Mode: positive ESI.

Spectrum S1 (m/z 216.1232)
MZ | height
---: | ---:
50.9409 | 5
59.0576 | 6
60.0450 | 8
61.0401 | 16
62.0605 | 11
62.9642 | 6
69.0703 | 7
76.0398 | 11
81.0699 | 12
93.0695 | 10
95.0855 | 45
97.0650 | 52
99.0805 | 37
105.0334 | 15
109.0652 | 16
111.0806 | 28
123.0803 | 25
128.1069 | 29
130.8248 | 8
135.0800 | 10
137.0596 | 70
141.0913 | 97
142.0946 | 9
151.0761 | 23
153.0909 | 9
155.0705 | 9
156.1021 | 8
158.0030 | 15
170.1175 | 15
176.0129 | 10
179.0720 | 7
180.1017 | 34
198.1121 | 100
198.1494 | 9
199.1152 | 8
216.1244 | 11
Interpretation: C10H18NO4+; most likely C10H17NO4 as [M+H]+. No structure assigned. A better scan would help confirm this. Observed at 74 s.
Assigned peaks: 60.0450 C2H6NO+; 62.0605 C2H8NO+; 69.0703 C5H9+; 76.0398 C2H6NO2+; 81.0699 C6H9+; 93.0695 C7H9+; 95.0855 C7H11+; 97.0650 C6H9O+; 99.0805 C6H11O+; 105.0334 C7H5O+; 109.0652 C7H9O+; 111.0806 C7H11O+; 123.0803 C8H11O+ (C2H7NO3 lost); 128.1069 C7H14NO+ (C3H4O3 lost); 135.0800 C9H11O+ (CH7NO3 lost); 137.0596 C8H9O2+ (C2H9NO2 lost); 141.0913 C8H13O2+ (C2H5NO2 lost); 151.0761 C9H11O2+ (CH7NO2 lost); 153.0909 C9H13O2+ (CH5NO2 lost); 155.0705 C8H11O3+ (C2H7NO lost); 156.1021 C8H14NO2+ (C2H4O2 lost); 170.1175 C9H16NO2+ (CH2O2 lost); 180.1017 C10H14NO2+ (2 H2O lost); 198.1121 C10H16NO3+ (H2O lost); 216.1244 C10H18NO4+ precursor

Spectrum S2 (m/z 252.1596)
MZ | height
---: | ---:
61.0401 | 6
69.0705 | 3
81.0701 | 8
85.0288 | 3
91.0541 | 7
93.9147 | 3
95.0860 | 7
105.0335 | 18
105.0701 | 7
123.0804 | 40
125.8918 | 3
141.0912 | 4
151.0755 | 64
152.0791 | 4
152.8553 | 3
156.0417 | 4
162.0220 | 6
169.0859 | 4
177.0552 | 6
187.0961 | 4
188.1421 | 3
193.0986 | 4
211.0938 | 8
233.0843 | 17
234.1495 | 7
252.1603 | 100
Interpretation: C14H22NO3+; most likely C14H21NO3 as [M+H]+. No structure assigned. Observed at 96 s.
Assigned peaks: 69.0705 C5H9+; 81.0701 C6H9+; 85.0288 C4H5O2+; 91.0541 C7H7+; 95.0860 C7H11+; 105.0335 C7H5O+; 105.0701 C8H9+; 123.0804 C8H11O+; 141.0912 C8H13O2+; 151.0755 C9H11O2+; 169.0859 C9H13O3+ (C5H9N lost); 234.1495 C14H20NO2+ (H2O lost); 252.1603 C14H22NO3+ precursor

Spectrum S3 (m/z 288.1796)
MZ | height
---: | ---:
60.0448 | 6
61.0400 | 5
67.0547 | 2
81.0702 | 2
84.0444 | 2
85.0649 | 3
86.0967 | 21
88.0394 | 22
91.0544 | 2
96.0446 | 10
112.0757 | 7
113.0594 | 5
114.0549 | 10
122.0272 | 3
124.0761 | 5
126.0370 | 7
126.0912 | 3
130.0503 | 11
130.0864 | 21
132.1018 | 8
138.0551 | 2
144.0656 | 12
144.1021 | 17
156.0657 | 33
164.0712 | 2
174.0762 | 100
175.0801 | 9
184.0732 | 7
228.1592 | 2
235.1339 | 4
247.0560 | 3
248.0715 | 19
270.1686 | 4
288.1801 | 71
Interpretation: Candidate ion formulas, none certain: C14H26NO5+, score 0.79. Top candidate: [M+H]+ of C14H25NO5. If C14H26NO5+: peaks explained: 235.1339 C14H19O3+, 174.0762 C7H12NO4+, 156.0657 C7H10NO3+, 144.1021 C7H14NO2+, 144.0656 C6H10NO3+, 132.1018 C6H14NO2+, 130.0864 C6H12NO2+, 130.0503 C5H8NO3+, 124.0761 C7H10NO+, 114.0549 C5H8NO2+, 113.0594 C6H9O2+, 112.0757 C6H10NO+, 96.0446 C5H6NO+, 88.0394 C3H6NO2+, 86.0967 C5H12N+, 60.0448 C2H6NO+. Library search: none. Observed at 107 s.

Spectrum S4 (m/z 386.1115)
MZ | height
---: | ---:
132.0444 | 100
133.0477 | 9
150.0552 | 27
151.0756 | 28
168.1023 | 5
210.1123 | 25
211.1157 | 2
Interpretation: Candidate ion formulas, none certain: C20H17N3NaO4+, score 0.10. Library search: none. Observed at 59 s.

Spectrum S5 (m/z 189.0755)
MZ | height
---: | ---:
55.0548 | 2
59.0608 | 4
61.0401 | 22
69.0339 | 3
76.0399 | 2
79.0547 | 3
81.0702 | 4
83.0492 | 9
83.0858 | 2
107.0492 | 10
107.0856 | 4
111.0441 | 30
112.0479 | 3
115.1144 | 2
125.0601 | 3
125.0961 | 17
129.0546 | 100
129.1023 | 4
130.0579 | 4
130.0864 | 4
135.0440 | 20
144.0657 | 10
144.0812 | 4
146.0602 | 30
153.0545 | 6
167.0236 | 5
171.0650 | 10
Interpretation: C8H13O5+; most likely C8H12O5 as [M+H]+. No structure assigned. Observed at 54 s.
Assigned peaks: 81.0702 C6H9+; 83.0492 C5H7O+; 107.0492 C7H7O+ (CH6O4 lost); 111.0441 C6H7O2+ (C2H6O3 lost); 129.0546 C6H9O3+ (C2H4O2 lost); 135.0440 C8H7O2+ (3 H2O lost); 153.0545 C8H9O3+ (2 H2O lost); 171.0650 C8H11O4+ (H2O lost)
Structure candidates for C8H12O5 [M+H]+, most likely first: 2-[(2S,5R)-5-(carboxymethyl)oxolan-2-yl]acetic acid, O=C(O)CC1CCC(CC(=O)O)O1: 41%; something else: 59%

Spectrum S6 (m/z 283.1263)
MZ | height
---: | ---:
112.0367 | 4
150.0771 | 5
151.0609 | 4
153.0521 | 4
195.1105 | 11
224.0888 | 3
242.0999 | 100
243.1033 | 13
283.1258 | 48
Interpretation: C11H20N2NaO5+; most likely C11H20N2O5 as [M+Na]+. No structure assigned. Another ion of the same compound would help confirm this. Observed at 33 s.
Assigned peaks: 112.0367 C3H7NNaO2+; 150.0771 C5H12NO4+; 153.0521 C6H10NaO3+; 195.1105 C8H16N2NaO2+ (C3H4O3 lost); 242.0999 C9H17NNaO5+ (C2H3N lost); 283.1258 C11H20N2NaO5+ precursor

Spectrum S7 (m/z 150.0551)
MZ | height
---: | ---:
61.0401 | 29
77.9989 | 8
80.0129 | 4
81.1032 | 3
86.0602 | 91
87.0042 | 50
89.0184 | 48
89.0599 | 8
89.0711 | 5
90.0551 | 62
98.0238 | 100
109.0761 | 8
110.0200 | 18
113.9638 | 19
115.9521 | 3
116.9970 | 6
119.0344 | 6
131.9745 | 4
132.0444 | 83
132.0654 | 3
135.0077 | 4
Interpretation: C8H8NO2+; most likely C8H7NO2 as [M+H]+. No structure assigned. Observed at 54 s.

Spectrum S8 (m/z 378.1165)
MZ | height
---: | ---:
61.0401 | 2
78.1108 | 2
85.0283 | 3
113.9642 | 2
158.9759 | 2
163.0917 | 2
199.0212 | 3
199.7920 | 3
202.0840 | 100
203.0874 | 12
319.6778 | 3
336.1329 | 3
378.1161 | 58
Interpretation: Ion formula probably C16H21NNaO8+. Observed at 38 s.
Assigned peaks: 202.0840 C10H13NNaO2+; 378.1161 C16H21NNaO8+ precursor

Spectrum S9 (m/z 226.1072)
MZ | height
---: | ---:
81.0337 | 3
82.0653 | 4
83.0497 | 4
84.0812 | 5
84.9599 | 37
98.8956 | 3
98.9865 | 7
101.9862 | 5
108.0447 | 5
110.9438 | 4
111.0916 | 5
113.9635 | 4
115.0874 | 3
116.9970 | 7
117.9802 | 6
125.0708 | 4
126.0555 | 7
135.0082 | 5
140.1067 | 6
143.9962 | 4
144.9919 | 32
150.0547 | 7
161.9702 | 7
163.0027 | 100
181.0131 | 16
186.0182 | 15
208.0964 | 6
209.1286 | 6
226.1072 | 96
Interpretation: Ion formula probably C11H16NO4+. This spectrum alone may not be enough to confirm it. Much of the strong signal is not assigned to this ion. Observed at 49 s.

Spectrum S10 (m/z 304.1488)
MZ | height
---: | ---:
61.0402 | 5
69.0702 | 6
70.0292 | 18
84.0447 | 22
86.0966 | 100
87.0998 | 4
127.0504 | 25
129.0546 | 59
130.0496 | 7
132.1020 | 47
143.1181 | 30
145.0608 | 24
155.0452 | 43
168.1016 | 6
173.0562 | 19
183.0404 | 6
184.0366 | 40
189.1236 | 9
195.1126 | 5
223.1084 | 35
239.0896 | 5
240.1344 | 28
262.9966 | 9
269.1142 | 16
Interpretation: Ion formula probably C12H22N3O6+. A better scan would help confirm this. Observed at 42 s.
Assigned peaks: 69.0702 C5H9+; 70.0292 C3H4NO+; 84.0447 C4H6NO+; 86.0966 C5H12N+; 127.0504 C5H7N2O2+; 129.0546 C6H9O3+; 130.0496 C5H8NO3+; 132.1020 C6H14NO2+; 143.1181 C7H15N2O+; 145.0608 C5H9N2O3+; 155.0452 C6H7N2O3+; 168.1016 C9H14NO2+; 173.0562 C6H9N2O4+; 184.0366 C8H8O5+•; 189.1236 C8H17N2O3+; 195.1126 C10H15N2O2+; 223.1084 C11H15N2O3+ (CH7NO3 lost); 240.1344 C11H18N3O3+ (CH2O2 + H2O lost); 269.1142 C12H17N2O5+ (H2O + NH3 lost)

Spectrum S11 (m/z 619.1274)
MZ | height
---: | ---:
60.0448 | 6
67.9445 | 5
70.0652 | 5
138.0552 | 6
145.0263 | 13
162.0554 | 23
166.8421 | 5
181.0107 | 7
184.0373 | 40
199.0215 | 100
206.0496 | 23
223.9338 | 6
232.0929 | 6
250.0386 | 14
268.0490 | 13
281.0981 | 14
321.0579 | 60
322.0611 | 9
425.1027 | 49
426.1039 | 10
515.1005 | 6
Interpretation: Ion formula probably C26H28NaO16+. A better scan would help confirm this. Observed at 102 s.
Assigned peaks: 145.0263 C7H6NaO2+; 181.0107 C6H6NaO5+; 184.0373 C8H8O5+•; 199.0215 C6H8NaO6+; 268.0490 C17H9NaO2+•; 321.0579 C13H14NaO8+; 515.1005 C19H24NaO15+

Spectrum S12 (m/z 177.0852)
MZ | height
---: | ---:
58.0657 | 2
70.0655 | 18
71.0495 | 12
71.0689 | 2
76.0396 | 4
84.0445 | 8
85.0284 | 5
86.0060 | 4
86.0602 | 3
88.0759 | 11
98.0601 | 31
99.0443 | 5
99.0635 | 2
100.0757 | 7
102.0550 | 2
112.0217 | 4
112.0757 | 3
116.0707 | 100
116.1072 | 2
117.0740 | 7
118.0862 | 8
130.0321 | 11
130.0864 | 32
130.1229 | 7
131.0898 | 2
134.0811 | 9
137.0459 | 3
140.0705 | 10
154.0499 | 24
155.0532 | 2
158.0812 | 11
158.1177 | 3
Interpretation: Small ions: 134.0811 C5H12NO3+, 130.0864 C6H12NO2+, 118.0862 C5H12NO2+, 116.0707 C5H10NO2+, 99.0443 C5H7O2+, 98.0601 C5H8NO+, 88.0759 C4H10NO+, 84.0445 C4H6NO+. No confident formula. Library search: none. Observed at 23 s.

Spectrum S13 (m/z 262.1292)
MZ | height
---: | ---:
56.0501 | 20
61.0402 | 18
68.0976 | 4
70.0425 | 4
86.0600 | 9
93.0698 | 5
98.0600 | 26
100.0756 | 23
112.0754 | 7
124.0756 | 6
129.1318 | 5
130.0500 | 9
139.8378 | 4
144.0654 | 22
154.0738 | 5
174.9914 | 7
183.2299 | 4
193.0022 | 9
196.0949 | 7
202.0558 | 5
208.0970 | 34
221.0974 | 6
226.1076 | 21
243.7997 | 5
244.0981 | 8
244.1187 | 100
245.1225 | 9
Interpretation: C11H20NO6+; most likely C11H19NO6 as [M+H]+. No structure assigned. Observed at 40 s.
Assigned peaks: 56.0501 C3H6N+; 86.0600 C4H8NO+; 93.0698 C7H9+; 98.0600 C5H8NO+; 100.0756 C5H10NO+; 112.0754 C6H10NO+; 124.0756 C7H10NO+; 130.0500 C5H8NO3+; 144.0654 C6H10NO3+; 208.0970 C11H14NO3+ (3 H2O lost); 226.1076 C11H16NO4+ (2 H2O lost); 244.1187 C11H18NO5+ (H2O lost)

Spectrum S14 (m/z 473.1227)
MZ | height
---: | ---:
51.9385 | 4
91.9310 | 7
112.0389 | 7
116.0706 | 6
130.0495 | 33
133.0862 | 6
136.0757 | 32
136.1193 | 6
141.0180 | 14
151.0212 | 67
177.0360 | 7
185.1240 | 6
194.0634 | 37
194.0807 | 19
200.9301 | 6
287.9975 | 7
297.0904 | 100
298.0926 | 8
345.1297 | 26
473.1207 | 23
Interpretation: Neutral losses: C6H8O6 to 297.0904. Candidate ion formulas, none certain: C19H25N2O10S+, score 0.56. Top candidate: [M+H]+ of C19H24N2O10S. If C19H25N2O10S+: fragments: 345.1297 C14H21N2O8+, 297.0904 C13H17N2O4S+, 287.9975 C9H6NO10+, 194.0807 C10H12NO3+, 194.0634 C10H12NOS+, 177.0360 C10H9OS+, 151.0212 C8H7OS+, 141.0180 C6H5O4+, 136.0757 C8H10NO+, 133.0862 C6H13O3+, 130.0495 C5H8NO3+, 116.0706 C5H10NO2+, 112.0389 C5H6NO2+. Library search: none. Observed at 56 s.

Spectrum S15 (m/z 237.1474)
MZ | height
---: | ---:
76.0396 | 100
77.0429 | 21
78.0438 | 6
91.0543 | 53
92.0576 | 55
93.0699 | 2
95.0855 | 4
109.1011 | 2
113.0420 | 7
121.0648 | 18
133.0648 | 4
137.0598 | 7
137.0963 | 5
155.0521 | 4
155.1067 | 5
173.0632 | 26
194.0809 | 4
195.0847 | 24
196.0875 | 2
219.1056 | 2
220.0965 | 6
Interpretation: Small ions: 91.0543 C7H7+. No confident formula. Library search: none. Observed at 100 s.

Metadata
Organism: Rattus norvegicus
Instrument: Q Exactive
Preparation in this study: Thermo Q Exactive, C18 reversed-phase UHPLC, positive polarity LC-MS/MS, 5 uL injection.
Method: C18 RP-UHPLC, Q Exactive, positive mode
Material: urine
Keywords: Urine, Plasma, metabolomics
MassIVE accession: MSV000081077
